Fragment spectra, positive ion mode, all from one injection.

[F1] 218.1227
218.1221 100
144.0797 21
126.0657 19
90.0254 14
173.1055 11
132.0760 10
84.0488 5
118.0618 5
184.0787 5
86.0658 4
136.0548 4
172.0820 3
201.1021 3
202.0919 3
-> By mass alone: 126.0657 C5H8N3O+. Formula: undetermined. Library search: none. Retention time: 0.6 min.

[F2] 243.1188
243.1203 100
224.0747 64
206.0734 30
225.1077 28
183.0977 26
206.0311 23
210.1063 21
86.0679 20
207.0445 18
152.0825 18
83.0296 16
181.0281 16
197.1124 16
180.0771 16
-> Losses from the precursor: H2O to 225.1077, CH2O2 to 197.1124, C2H4O2 to 183.0977. Formula: undetermined. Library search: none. Retention time: 0.6 min.

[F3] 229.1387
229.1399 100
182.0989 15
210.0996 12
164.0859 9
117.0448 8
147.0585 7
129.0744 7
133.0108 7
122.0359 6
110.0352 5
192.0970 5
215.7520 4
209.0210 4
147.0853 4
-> Formula: undetermined. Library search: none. Retention time: 0.7 min.

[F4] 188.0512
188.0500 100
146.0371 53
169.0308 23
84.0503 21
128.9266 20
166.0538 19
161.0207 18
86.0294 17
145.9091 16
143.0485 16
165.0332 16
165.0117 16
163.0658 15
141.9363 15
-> Likely calcium adduct ion: CaC10H12O+. This scan alone may not settle the call. Estimated probability 0.70. Retention time: 0.9 min.

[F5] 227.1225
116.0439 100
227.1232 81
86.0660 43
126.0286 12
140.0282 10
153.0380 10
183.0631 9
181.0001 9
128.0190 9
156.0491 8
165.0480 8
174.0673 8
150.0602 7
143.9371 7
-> Formula: undetermined. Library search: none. Retention time: 0.9 min.

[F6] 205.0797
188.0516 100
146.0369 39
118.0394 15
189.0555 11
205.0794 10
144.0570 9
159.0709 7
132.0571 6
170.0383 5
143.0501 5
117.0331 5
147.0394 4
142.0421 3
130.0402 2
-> Losses from the precursor: NH3 to 188.0516. Formula: undetermined. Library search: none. Retention time: 0.9 min.

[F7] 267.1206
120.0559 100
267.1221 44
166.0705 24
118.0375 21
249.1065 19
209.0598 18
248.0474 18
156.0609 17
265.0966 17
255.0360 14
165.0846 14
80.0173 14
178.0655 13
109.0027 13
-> Formula: undetermined. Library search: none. Retention time: 1.0 min.

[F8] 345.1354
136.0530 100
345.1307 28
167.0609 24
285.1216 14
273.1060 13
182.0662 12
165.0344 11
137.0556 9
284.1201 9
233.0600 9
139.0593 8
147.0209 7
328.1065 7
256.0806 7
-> Best ion formula, uncertain: C19H21O6+. This scan alone may not settle the call. Retention time: 1.0 min.

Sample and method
Species: Homo sapiens
MS platform: maXis
Treatment: storage in 95% ethanol
Material: feces on swab
Title: 20200205 FecalKit LCMS Evaluation
